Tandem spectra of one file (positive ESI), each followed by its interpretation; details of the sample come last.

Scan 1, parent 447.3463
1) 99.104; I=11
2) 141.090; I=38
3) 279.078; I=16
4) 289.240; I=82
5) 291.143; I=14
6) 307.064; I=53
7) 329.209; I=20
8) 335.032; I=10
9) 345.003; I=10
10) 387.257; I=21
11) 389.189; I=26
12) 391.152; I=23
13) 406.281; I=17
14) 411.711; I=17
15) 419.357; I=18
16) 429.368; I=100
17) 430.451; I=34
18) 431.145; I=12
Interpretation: Tentative composition C28H47O4+. Retention time: 30.3 min.

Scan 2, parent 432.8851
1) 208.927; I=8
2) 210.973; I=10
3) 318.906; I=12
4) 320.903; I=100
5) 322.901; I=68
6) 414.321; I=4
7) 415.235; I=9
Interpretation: Likely inorganic or metal-containing ion. Estimated probability 0.80. Retention time: 30.4 min.

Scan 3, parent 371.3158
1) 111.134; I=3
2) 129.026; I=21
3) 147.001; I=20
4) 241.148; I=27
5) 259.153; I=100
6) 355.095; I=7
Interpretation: Composition C22H43O4+; not identified further. This scan alone may not settle the call. Some main peaks are unassigned, so the spectrum may be mixed. Retention time: 30.6 min.

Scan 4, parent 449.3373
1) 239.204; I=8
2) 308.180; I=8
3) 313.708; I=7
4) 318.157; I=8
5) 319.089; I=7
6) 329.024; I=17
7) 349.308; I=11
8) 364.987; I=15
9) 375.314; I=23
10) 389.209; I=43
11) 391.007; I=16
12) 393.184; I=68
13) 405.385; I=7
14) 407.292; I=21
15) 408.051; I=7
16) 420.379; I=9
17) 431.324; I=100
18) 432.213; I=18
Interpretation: Tentative composition C26H45N2O4+. Retention time: 30.7 min.

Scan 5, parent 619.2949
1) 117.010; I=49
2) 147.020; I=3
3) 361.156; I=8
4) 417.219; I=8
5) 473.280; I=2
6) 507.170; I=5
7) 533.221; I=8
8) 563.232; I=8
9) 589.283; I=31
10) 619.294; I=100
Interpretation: Tentative formulas, best first: C33H49O7P2+ (100% of fragment height). Precursor loses CH2O to 589.283, C4H8 to 563.232. Retention time: 30.7 min.

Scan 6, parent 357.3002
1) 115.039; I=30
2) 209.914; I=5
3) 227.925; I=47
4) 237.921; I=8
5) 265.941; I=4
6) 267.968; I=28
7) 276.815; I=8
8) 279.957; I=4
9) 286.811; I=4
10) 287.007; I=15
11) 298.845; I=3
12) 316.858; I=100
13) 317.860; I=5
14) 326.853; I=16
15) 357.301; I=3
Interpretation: Tentative composition C21H41O4+. Some main peaks are unassigned, so the spectrum may be mixed. Retention time: 30.7 min.

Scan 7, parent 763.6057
1) 184.034; I=3
2) 393.260; I=100 "C21H38NaO5+"
3) 577.617; I=4
4) 578.552; I=20
5) 665.510; I=16
6) 703.589; I=3
7) 745.552; I=9
8) 746.488; I=5
Interpretation: Tentative composition C44H84NaO8+. This ion alone may not settle the call. Estimated probability 0.60. Retention time: 30.9 min.

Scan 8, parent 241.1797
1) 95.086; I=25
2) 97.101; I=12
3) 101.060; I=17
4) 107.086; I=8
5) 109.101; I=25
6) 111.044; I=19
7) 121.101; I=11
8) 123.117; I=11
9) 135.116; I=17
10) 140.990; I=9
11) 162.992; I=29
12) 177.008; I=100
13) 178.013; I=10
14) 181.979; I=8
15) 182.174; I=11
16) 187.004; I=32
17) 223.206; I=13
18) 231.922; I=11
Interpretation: Tentative composition C14H25O3+. This scan alone may not settle the call. Retention time: 30.9 min.

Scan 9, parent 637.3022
1) 337.023; I=7 "C11H15O8P2+"
2) 393.085; I=15 "C15H23O8P2+"
3) 469.116; I=6 "C21H27O8P2+ loss of C12H24"
4) 525.179; I=42 "C25H35O8P2+ loss of C8H16"
5) 581.242; I=100 "C29H43O8P2+ loss of C4H8"
6) 637.303; I=15 "precursor"
Interpretation: Tentative composition C33H51O8P2+. This scan alone may not settle the call. Estimated probability 0.61. Retention time: 30.9 min.
Ranked candidates for C33H50O8P2 [M+H]+: CC(C)(C)c1ccc(OP2(=O)OCC3(CO2)COP(=O)(Oc2ccc(C(C)(C)C)cc2C(C)(C)C)OC3)c(C(C)(C)C)c1: 34% | none of these: 66%

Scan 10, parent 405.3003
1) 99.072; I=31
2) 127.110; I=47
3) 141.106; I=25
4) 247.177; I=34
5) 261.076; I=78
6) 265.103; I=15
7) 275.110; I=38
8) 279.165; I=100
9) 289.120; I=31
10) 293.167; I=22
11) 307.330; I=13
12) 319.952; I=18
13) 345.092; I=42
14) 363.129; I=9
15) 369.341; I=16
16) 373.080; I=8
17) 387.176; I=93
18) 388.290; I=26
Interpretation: Tentative composition C25H41O4+. This scan alone may not settle the call. Some main peaks are unassigned, so the spectrum may be mixed. Retention time: 31.0 min.

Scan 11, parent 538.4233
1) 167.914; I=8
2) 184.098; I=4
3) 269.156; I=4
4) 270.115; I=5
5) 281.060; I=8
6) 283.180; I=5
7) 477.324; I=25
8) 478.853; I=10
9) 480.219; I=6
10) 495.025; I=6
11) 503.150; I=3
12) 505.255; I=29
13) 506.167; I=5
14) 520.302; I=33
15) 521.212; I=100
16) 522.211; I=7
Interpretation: Composition C28H61NO6P+; not identified further. This scan alone may not settle the call. Some main peaks are unassigned, so the spectrum may be mixed. Retention time: 31.0 min.

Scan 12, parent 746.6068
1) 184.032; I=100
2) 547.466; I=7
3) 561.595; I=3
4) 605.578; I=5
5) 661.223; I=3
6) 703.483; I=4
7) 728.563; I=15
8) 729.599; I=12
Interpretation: Tentative composition C42H85NO7P+. Estimated probability 0.58. Retention time: 31.2 min.

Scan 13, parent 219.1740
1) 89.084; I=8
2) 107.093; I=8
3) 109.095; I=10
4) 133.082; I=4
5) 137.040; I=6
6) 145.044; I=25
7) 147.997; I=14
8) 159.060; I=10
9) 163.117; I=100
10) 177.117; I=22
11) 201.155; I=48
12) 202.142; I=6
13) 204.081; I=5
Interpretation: Tentative composition C15H23O+. This scan alone may not settle the call. Some main peaks are unassigned, so the spectrum may be mixed. Retention time: 31.3 min.

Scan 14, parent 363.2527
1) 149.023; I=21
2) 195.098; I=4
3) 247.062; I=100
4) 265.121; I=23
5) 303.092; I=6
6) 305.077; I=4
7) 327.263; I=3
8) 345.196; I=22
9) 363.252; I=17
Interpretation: Composition C22H35O4+; not identified further. This scan alone may not settle the call. Some main peaks are unassigned, so the spectrum may be mixed. Retention time: 31.3 min.

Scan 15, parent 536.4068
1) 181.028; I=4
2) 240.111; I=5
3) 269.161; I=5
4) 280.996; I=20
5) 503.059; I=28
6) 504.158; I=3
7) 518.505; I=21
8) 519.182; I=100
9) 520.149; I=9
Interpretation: Composition C28H59NO6P+; not identified further. This scan alone may not settle the call. Some main peaks are unassigned, so the spectrum may be mixed. Retention time: 31.3 min.

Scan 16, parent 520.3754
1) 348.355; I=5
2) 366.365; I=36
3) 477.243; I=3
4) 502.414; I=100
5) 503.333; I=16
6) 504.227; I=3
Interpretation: Composition C27H55NO6P+; not identified further. This scan alone may not settle the call. Some main peaks are unassigned, so the spectrum may be mixed. Retention time: 31.3 min.

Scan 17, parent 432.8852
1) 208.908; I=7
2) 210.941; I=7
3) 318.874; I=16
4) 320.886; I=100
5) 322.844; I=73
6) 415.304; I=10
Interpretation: Likely inorganic or metal-containing ion. Estimated probability 0.65. Retention time: 31.4 min.

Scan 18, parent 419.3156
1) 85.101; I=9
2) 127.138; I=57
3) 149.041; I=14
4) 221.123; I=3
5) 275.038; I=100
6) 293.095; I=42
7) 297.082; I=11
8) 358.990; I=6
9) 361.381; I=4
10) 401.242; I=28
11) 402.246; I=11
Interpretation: Tentative composition C26H43O4+. Some main peaks are unassigned, so the spectrum may be mixed. Retention time: 31.4 min.

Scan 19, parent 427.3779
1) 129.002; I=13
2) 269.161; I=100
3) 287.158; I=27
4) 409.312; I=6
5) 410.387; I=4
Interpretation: Composition C26H51O4+; not identified further. This scan alone may not settle the call. Some main peaks are unassigned, so the spectrum may be mixed. Retention time: 31.5 min.

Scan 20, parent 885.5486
1) 184.032; I=6
2) 227.252; I=17
3) 341.335; I=15
4) 491.281; I=3
5) 603.561; I=3
6) 625.574; I=100 "C39H77O5+"
7) 629.506; I=5 "C40H70O3P+"
8) 713.448; I=3
9) 765.673; I=3
10) 770.602; I=4
11) 781.554; I=4
12) 798.561; I=9
13) 800.541; I=5
14) 801.610; I=4
15) 841.626; I=5
16) 845.825; I=3
17) 867.692; I=18
18) 875.862; I=3
Interpretation: A weak lead: PI 38:5, C47H81O13P, [M+H]+. This scan alone may not settle the call. Estimated probability 0.50. Retention time: 31.5 min.

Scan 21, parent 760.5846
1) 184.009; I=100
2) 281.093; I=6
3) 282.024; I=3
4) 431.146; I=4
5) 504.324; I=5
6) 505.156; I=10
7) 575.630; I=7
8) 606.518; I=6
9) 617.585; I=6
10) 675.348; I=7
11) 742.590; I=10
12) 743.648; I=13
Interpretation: Tentative composition C42H83NO8P+. Retention time: 31.5 min.

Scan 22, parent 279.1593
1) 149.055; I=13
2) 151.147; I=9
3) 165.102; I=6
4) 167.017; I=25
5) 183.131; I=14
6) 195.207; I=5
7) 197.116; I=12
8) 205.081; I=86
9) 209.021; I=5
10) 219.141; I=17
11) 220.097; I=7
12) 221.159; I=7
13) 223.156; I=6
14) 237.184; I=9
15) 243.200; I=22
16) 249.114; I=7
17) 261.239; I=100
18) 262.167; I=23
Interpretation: Composition C16H23O4+; not identified further. This scan alone may not settle the call. Some main peaks are unassigned, so the spectrum may be mixed. Retention time: 31.6 min.

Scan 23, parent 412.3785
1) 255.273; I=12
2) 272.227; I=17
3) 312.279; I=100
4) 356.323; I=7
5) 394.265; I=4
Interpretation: Tentative composition C25H50NO3+. This scan alone may not settle the call. Retention time: 31.6 min.

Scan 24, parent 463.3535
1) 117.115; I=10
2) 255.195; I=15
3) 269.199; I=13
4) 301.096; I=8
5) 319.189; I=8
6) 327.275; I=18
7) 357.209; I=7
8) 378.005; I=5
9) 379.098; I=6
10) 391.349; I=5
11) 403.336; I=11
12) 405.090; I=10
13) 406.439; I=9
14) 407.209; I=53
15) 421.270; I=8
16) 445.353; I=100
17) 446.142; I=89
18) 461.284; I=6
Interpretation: Tentative composition C27H47N2O4+. This scan alone may not settle the call. Some main peaks are unassigned, so the spectrum may be mixed. Retention time: 31.6 min.

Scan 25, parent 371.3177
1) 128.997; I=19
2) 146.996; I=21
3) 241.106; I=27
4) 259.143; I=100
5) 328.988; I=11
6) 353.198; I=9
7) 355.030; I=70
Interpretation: Tentative composition C22H43O4+. This scan alone may not settle the call. Some main peaks are unassigned, so the spectrum may be mixed. Retention time: 31.7 min.

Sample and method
Organism: Homo sapiens
Acquired on: LTQ Orbitrap Velos
Study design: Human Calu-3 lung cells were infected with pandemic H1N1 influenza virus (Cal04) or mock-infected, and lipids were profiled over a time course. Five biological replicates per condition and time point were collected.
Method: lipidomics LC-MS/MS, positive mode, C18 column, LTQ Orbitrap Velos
Treatment: pandemic H1N1 influenza virus (Cal04)
Strain: Calu-3
Time: 24 h
Extract: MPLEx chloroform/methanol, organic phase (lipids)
Material: cultured lung cells, lipid extract
Data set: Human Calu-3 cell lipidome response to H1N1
Keywords: omics, lipidomics, H7N9
MassIVE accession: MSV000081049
